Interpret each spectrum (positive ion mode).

{"spectrum_id": 1, "precursor_mz": 304.2840, "charge": "1+", "mass_to_charge": [55.0549, 56.0502, 57.0706, 58.0658, 60.0451, 71.0861, 74.0606, 81.0703, 85.1016, 86.0603, 88.0761, 91.0545, 113.0597, 118.0863, 122.0812, 256.2629, 257.2661, 304.2838], "relInt": [2, 15, 15, 9, 2, 9, 15, 2, 4, 2, 23, 2, 2, 6, 19, 19, 3, 100], "ion": ["C4H7+", "C3H6N+", "C4H9+", "C3H8N+", "C2H6NO+", "C5H11+", "C3H8NO+", "C6H9+", "C6H13+", "C4H8NO+", "C4H10NO+", "C7H7+", "C6H9O2+", "C5H12NO2+", "C4H12NO3+", "", "", "precursor"]}
ID: [M+H]+ of C17H37NO3; a weak lead is N,N-bis(2-hydroxyethyl)tridecan-1-amine oxide, CCCCCCCCCCCCC[N+]([O-])(CCO)CCO or something close to it. Observed at 2.7 min.
Structure candidates for C17H37NO3 [M+H]+, most likely first: N,N-bis(2-hydroxyethyl)tridecan-1-amine oxide, CCCCCCCCCCCCC[N+]([O-])(CCO)CCO (0.60) | other (0.40)

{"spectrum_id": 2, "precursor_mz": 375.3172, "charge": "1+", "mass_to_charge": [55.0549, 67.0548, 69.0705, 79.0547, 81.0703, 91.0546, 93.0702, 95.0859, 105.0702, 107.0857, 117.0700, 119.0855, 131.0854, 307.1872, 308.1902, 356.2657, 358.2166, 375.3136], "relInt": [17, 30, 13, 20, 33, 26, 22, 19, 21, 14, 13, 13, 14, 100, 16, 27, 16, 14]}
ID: By mass alone: 131.0854 C10H11+, 119.0855 C9H11+, 117.0700 C9H9+, 107.0857 C8H11+, 105.0702 C8H9+, 95.0859 C7H11+, 93.0702 C7H9+, 91.0546 C7H7+, 81.0703 C6H9+, 79.0547 C6H7+, 69.0705 C5H9+, 67.0548 C5H7+, 55.0549 C4H7+. Often a marker: 91.0546 (benzyl or tropylium); isomers are possible. Observed at 2.8 min.

{"spectrum_id": 3, "precursor_mz": 534.3181, "charge": "1+", "mass_to_charge": [60.0814, 67.0548, 71.0735, 81.0703, 86.0968, 93.0702, 98.9844, 104.1072, 105.1105, 124.9998, 184.0732, 185.0767, 462.2670, 516.3101, 518.3245, 534.3187], "relInt": [14, 3, 5, 2, 47, 2, 3, 74, 3, 26, 100, 3, 2, 2, 6, 22], "ion": ["C3H10N+", "", "", "", "C5H12N+", "", "", "C5H14NO+", "", "C2H6O4P+", "C5H15NO4P+", "", "", "", "", "precursor"]}
ID: Probably PC 18:2, C26H48NO8P, as [M+H]+. Observed at 2.7 min.

{"spectrum_id": 4, "precursor_mz": 255.1587, "charge": "1+", "mass_to_charge": [57.0712, 67.0555, 81.0703, 83.0860, 88.0761, 95.0859, 107.0858, 109.1013, 111.0806, 135.0805, 137.0960, 139.0752, 149.1324, 151.1480, 167.1429, 195.1378, 196.1413, 255.1578], "relInt": [23, 11, 11, 9, 13, 16, 11, 31, 9, 8, 9, 13, 15, 12, 11, 100, 14, 19], "ion": ["", "", "C6H9+", "C6H11+", "", "C7H11+", "C8H11+", "C8H13+", "C7H11O+", "C9H11O+", "C9H13O+", "C8H11O2+", "C11H17+", "C11H19+", "C11H19O+ loss of C3H4O3", "C12H19O2+ loss of C2H4O2", "", "precursor"]}
ID: Likely formula C14H22O4 ([M+H]+, ion C14H23O4+). Observed at 2.7 min.

{"spectrum_id": 5, "precursor_mz": 295.2262, "charge": "1+", "mass_to_charge": [55.0185, 55.0549, 67.0548, 69.0704, 71.0861, 79.0547, 81.0703, 83.0860, 91.0546, 93.0702, 95.0858, 99.0807, 105.0701, 107.0857, 109.1014, 121.1013, 277.2154, 295.2260], "relInt": [24, 46, 88, 38, 36, 49, 76, 30, 33, 58, 62, 24, 27, 37, 34, 27, 100, 99], "ion": ["C3H3O+", "C4H7+", "C5H7+", "C5H9+", "C5H11+", "C6H7+", "C6H9+", "C6H11+", "C7H7+", "C7H9+", "C7H11+", "C6H11O+", "C8H9+", "C8H11+", "C8H13+", "C9H13+", "", "precursor"]}
ID: The ion is C18H31O3+. Observed at 2.8 min.

{"spectrum_id": 6, "precursor_mz": 332.3152, "charge": "1+", "mass_to_charge": [55.0549, 57.0705, 60.0450, 67.0549, 69.0704, 70.0657, 71.0861, 79.0547, 81.0703, 88.0761, 91.0546, 93.0703, 95.0859, 102.0916, 105.0701, 270.2785, 271.2819, 332.3152], "relInt": [5, 12, 6, 7, 5, 17, 8, 6, 8, 29, 7, 6, 5, 11, 6, 36, 7, 100], "ion": ["C4H7+", "C4H9+", "", "C5H7+", "C5H9+", "", "C5H11+", "C6H7+", "C6H9+", "", "C7H7+", "C7H9+", "C7H11+", "", "C8H9+", "C17H36NO+ loss of C2H6O2", "", "precursor"]}
ID: Best ion formula, uncertain: C19H42NO3+. Observed at 2.7 min.

{"spectrum_id": 7, "precursor_mz": 492.2716, "charge": "1+", "mass_to_charge": [67.0548, 69.0704, 79.0547, 81.0703, 86.0967, 91.0545, 93.0702, 95.0495, 95.0858, 107.0857, 135.0804, 184.0732, 267.1584, 277.2155, 351.2523, 352.2555, 431.2185, 492.2706], "relInt": [35, 22, 23, 37, 22, 19, 28, 20, 25, 19, 43, 44, 28, 44, 100, 23, 49, 20], "ion": ["C5H7+", "C5H9+", "C6H7+", "C6H9+", "C5H12N+", "C7H7+", "C7H9+", "C6H7O+", "C7H11+", "C8H11+", "C9H11O+", "C5H15NO4P+", "", "", "C21H35O4+", "", "C21H36O7P+ loss of C2H7NO", "precursor"]}
ID: Best ion formula, uncertain: C23H43NO8P+. Likely class: Glycerophospholipids. Observed at 2.7 min.

{"spectrum_id": 8, "precursor_mz": 362.2893, "charge": "1+", "mass_to_charge": [55.0549, 67.0548, 71.0861, 79.0547, 81.0703, 83.0859, 91.0545, 93.0702, 95.0858, 97.1014, 107.0857, 109.1013, 155.1063, 173.1171, 187.1327, 203.1274, 277.2155, 309.2419], "relInt": [33, 100, 24, 28, 50, 25, 25, 33, 26, 26, 28, 99, 45, 79, 92, 31, 43, 24], "ion": ["C4H7+", "C5H7+", "C5H11+", "C6H7+", "C6H9+", "C6H11+", "C7H7+", "C7H9+", "C7H11+", "C7H13+", "C8H11+", "C8H13+", "C9H15O2+", "C9H17O3+", "C10H19O3+", "C10H19O4+", "", "C19H33O3+ loss of 2 H2O + NH3"]}
ID: Likely formula C19H36O5 ([M+NH4]+, ion C19H40NO5+). Likely class: Fatty Acyls. Observed at 2.8 min.

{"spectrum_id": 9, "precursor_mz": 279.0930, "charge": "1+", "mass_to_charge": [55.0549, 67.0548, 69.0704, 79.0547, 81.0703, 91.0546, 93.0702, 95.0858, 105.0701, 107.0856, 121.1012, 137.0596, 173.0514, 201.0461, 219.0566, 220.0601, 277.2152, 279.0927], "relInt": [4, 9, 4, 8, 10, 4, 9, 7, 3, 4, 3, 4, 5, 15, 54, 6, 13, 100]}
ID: Best ion formula, uncertain: C18H16OP+. Observed at 2.7 min.

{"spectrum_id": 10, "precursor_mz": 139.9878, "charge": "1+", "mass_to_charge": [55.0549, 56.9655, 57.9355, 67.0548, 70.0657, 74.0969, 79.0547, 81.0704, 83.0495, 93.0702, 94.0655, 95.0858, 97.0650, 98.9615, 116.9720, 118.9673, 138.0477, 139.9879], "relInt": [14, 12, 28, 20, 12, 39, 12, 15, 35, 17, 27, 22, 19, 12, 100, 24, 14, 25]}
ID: Reads as inorganic or metal-containing ion. A better scan would help confirm this. Observed at 2.8 min.

{"spectrum_id": 11, "precursor_mz": 307.2258, "charge": "1+", "mass_to_charge": [55.0549, 67.0548, 69.0704, 71.0861, 79.0547, 81.0703, 83.0859, 91.0545, 93.0702, 95.0495, 95.0858, 99.0807, 105.0700, 107.0857, 109.1013, 151.1116, 277.2155, 305.2871], "relInt": [35, 68, 32, 39, 48, 63, 24, 34, 48, 24, 40, 28, 28, 37, 24, 25, 100, 82], "ion": ["C4H7+", "C5H7+", "C5H9+", "C5H11+", "C6H7+", "C6H9+", "C6H11+", "C7H7+", "C7H9+", "C6H7O+", "C7H11+", "C6H11O+", "C8H9+", "C8H11+", "C8H13+", "C10H15O+", "", ""]}
ID: The ion is C19H31O3+. Observed at 2.8 min.

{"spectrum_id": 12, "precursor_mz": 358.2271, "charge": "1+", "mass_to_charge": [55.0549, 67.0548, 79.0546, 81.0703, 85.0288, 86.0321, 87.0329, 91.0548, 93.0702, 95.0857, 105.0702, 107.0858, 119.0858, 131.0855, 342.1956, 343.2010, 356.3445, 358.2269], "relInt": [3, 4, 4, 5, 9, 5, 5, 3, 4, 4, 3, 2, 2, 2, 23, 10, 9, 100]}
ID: Best ion formula, uncertain: C24H28N3+. Observed at 2.7 min.

{"spectrum_id": 13, "precursor_mz": 158.1538, "charge": "1+", "mass_to_charge": [55.0549, 57.0706, 69.0704, 70.0656, 72.0813, 74.9380, 76.9335, 86.0968, 102.0916, 112.0758, 112.1122, 114.0914, 115.9642, 117.0699, 117.9597, 131.0856, 133.9748, 158.1538], "relInt": [3, 15, 9, 4, 7, 13, 5, 5, 38, 7, 7, 4, 22, 4, 10, 4, 3, 100], "ion": ["C4H7+", "C4H9+", "C5H9+ loss of C4H11NO", "C4H8N+ loss of C5H12O", "C4H10N+ loss of C5H10O", "", "", "C5H12N+ loss of C4H8O", "C5H12NO+ loss of C4H8", "", "C7H14N+ loss of C2H6O", "C6H12NO+ loss of C3H8", "", "", "", "", "", "precursor"]}
ID: Likely formula C9H19NO ([M+H]+, ion C9H20NO+). Observed at 2.7 min.

{"spectrum_id": 14, "precursor_mz": 560.3339, "charge": "1+", "mass_to_charge": [60.0814, 67.0548, 70.0657, 71.0735, 79.0547, 81.0704, 86.0968, 87.1001, 91.0546, 98.9844, 104.1072, 105.1104, 124.9998, 184.0732, 185.0769, 542.3235, 543.3263, 560.3334], "relInt": [12, 3, 3, 4, 2, 3, 47, 3, 3, 4, 64, 4, 26, 100, 5, 15, 4, 4], "ion": ["C3H10N+", "", "", "", "", "", "C5H12N+", "", "", "H4O4P+", "C5H14NO+", "", "C2H6O4P+", "C5H15NO4P+", "", "C28H49NO7P+ loss of H2O", "", "precursor"]}
ID: Likely formula C28H50NO8P ([M+H]+, ion C28H51NO8P+). Likely class: Glycerophospholipids. Observed at 2.8 min.

{"spectrum_id": 15, "precursor_mz": 584.3344, "charge": "1+", "mass_to_charge": [60.0814, 67.0547, 70.0657, 71.0735, 79.0548, 84.0811, 86.0968, 87.1000, 91.0546, 98.9844, 104.1072, 105.1105, 124.9998, 184.0732, 185.0769, 566.3234, 567.3275, 584.3350], "relInt": [14, 2, 3, 6, 2, 2, 48, 2, 3, 5, 71, 3, 26, 100, 6, 12, 4, 5], "ion": ["C3H10N+", "", "", "", "", "", "C5H12N+", "", "", "H4O4P+", "C5H14NO+", "", "C2H6O4P+", "C5H15NO4P+", "", "C30H49NO7P+ loss of H2O", "", "precursor"]}
ID: A weak lead: LPC 22:6;O, C30H50NO8P, [M+H]+. Observed at 2.8 min.

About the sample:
Species: Mus musculus
MS platform: Q Exactive Plus
Preparation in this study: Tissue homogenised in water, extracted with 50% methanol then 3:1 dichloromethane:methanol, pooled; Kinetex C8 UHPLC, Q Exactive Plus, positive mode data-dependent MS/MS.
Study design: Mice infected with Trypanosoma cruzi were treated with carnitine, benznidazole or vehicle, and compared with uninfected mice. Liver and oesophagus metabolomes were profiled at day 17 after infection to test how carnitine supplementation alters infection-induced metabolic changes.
Material: oesophagus
Treatment: uninfected, no treatment
Strain: C3H/HeJ
Method: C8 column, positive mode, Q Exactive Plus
Health: healthy
Time: 17 days after infection
Data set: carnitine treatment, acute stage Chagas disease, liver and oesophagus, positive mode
